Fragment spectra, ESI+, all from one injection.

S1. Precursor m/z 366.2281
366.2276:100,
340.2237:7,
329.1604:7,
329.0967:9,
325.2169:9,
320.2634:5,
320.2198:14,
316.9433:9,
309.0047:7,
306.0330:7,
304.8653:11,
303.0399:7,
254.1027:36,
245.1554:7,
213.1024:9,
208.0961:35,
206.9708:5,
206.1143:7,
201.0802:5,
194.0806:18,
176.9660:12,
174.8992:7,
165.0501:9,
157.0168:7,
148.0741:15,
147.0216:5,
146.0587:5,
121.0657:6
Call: Tentative composition C20H32NO5+. Observed at 2.9 min.

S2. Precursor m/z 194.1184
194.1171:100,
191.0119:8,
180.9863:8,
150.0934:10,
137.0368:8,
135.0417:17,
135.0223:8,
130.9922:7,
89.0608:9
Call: Tentative composition C11H16NO2+. This scan alone may not settle the call. Observed at 3.0 min.

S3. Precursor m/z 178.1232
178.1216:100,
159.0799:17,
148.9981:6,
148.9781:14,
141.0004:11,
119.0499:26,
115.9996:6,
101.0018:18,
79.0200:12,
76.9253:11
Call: Ion formula C11H16NO+; adduct and structure open. This scan alone may not settle the call. Observed at 3.2 min.

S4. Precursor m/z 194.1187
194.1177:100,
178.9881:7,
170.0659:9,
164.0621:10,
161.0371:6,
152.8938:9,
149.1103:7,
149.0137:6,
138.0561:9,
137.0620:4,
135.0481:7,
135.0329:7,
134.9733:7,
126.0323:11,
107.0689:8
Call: Tentative composition C11H16NO2+. This scan alone may not settle the call. Observed at 2.9 min.

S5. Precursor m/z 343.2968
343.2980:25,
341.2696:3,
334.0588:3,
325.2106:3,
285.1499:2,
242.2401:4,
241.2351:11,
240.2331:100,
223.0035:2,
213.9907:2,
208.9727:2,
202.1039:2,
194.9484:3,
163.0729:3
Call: Ion formula C19H39N2O3+; adduct and structure open. This scan alone may not settle the call. Observed at 3.1 min.
Peak assignments: 343.2980: C19H39N2O3+ (precursor); 240.2331: C15H30NO+

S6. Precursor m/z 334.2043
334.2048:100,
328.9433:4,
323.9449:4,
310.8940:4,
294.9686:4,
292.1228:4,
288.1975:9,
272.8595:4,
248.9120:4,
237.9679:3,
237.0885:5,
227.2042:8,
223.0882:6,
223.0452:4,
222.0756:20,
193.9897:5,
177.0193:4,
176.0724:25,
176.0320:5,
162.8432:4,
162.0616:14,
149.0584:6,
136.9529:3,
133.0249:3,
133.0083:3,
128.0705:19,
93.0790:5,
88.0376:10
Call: Ion formula C16H32NO4S+; adduct and structure open. This scan alone may not settle the call. Observed at 2.9 min.

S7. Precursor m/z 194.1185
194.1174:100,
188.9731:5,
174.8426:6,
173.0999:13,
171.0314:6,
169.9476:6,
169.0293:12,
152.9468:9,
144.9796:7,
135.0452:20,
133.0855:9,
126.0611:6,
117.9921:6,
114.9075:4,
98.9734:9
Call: Tentative composition C11H16NO2+. This scan alone may not settle the call. Observed at 3.2 min.

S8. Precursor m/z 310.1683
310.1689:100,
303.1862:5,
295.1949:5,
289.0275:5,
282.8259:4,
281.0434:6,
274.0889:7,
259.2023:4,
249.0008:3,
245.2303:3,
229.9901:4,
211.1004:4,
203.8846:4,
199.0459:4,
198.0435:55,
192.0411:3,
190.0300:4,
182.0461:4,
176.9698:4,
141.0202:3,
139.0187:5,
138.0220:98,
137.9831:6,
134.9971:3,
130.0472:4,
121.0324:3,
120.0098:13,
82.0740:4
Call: Ranked ion formulas (unconfirmed): C13H28NO5S+, score 0.18; C16H25ClN3O+, score 0.08. Observed at 2.7 min.

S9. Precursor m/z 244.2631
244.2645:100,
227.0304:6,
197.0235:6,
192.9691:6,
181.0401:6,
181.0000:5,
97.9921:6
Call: Tentative composition C15H34NO+. Observed at 3.3 min.

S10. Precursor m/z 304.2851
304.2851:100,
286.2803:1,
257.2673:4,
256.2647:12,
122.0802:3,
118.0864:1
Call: Tentatively N,N-bis(2-hydroxyethyl)tridecan-1-amine oxide, CCCCCCCCCCCCC[N+]([O-])(CCO)CCO or a related isomer (C17H37NO3, [M+H]+). Class: Organonitrogen compounds. Observed at 3.4 min.
Peak assignments: 304.2851: C17H38NO3+ (precursor); 256.2647: C16H34NO+; 122.0802: C4H12NO3+; 118.0864: C5H12NO2+
Candidates for C17H37NO3 [M+H]+, with the chance of each: N,N-bis(2-hydroxyethyl)tridecan-1-amine oxide, CCCCCCCCCCCCC[N+]([O-])(CCO)CCO 0.40; none of these 0.60

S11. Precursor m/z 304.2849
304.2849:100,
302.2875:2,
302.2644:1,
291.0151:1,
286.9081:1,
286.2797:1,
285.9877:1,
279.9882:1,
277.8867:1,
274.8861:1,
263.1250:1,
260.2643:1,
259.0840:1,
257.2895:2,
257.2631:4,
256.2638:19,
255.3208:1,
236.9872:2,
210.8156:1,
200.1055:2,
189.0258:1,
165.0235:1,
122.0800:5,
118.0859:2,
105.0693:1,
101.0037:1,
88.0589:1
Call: Tentative composition C17H38NO3+. This scan alone may not settle the call. Observed at 3.4 min.
Peak assignments: 304.2849: C17H38NO3+ (precursor); 256.2638: C16H34NO+; 122.0800: C4H12NO3+; 118.0859: C5H12NO2+; 105.0693: C8H9+

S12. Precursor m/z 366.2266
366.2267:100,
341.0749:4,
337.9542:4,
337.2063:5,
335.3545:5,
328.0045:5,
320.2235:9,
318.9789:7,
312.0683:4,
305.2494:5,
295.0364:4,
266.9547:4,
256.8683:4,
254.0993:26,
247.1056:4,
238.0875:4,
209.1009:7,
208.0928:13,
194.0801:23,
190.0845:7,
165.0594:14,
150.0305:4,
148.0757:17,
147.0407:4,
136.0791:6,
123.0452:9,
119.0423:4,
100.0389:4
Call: Likely formula C20H31NO5 ([M+H]+, ion C20H32NO5+). Observed at 2.8 min.

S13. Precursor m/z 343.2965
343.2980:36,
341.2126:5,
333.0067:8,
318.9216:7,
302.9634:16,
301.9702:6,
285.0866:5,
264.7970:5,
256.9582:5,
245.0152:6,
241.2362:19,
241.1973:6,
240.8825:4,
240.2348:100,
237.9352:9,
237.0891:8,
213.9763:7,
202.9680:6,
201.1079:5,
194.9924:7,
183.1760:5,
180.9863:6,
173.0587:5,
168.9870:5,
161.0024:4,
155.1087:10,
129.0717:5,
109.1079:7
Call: Tentative composition C19H39N2O3+. Much of the strong signal is not assigned to this ion. Observed at 3.1 min.

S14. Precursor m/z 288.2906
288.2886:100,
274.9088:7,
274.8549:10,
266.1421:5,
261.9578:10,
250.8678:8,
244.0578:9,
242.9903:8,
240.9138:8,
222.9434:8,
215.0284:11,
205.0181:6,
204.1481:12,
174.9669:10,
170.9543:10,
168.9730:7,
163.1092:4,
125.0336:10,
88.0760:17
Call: Ion formula C17H38NO2+; adduct and structure open. This scan alone may not settle the call. Observed at 3.3 min.

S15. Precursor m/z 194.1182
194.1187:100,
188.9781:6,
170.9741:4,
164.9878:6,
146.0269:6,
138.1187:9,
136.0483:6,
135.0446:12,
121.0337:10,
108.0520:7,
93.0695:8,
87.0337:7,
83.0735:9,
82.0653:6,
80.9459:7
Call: Tentative composition C11H16NO2+. This scan alone may not settle the call. Observed at 3.3 min.

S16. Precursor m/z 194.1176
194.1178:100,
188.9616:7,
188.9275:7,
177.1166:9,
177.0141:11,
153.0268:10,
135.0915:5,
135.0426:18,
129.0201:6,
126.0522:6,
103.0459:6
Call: Tentative composition C11H16NO2+. Observed at 3.2 min.

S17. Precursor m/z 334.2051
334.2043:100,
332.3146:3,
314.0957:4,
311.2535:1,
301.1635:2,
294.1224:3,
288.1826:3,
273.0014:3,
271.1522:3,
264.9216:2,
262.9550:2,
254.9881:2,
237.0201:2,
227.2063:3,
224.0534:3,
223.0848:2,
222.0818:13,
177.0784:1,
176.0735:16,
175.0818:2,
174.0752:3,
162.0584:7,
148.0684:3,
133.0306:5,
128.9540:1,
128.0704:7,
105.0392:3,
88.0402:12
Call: Ion formula C16H32NO4S+; adduct and structure open. This scan alone may not settle the call. Observed at 2.9 min.

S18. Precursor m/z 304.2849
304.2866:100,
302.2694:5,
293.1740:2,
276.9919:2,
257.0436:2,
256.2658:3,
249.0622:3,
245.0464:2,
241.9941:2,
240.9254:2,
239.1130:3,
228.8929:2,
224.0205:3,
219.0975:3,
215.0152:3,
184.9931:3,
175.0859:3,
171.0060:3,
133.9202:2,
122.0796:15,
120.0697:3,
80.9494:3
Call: Tentative composition C17H38NO3+. This scan alone may not settle the call. Observed at 3.3 min.

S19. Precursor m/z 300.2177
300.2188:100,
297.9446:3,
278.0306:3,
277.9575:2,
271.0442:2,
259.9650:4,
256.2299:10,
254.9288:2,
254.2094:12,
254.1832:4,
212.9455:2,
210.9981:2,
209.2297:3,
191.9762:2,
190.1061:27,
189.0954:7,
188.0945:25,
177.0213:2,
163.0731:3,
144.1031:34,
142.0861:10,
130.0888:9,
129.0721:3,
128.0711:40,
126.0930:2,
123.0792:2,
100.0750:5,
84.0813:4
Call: Likely formula C16H29NO4 ([M+H]+, ion C16H30NO4+). This scan alone may not settle the call. Observed at 2.8 min.
Peak assignments: 300.2188: C16H30NO4+ (precursor); 254.2094: C15H28NO2+; 190.1061: C8H16NO4+; 142.0861: C7H12NO2+; 128.0711: C6H10NO2+; 123.0792: C8H11O+; 100.0750: C5H10NO+; 84.0813: C5H10N+
Candidates for C16H29NO4 [M+H]+, with the chance of each: 4-(2-ethylhexoxy)-4-oxo-2-pyrrolidin-1-ylbutanoic acid, CCCCC(CC)COC(=O)CC(C(=O)O)N1CCCC1 0.20; CCCCC(CC)COC(=O)CCN1CCCC1C(=O)O (in silico) 0.07; none of these 0.73

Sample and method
Source: Mus musculus
Mass spectrometer: maXis
Title: CalTech murine model autism study
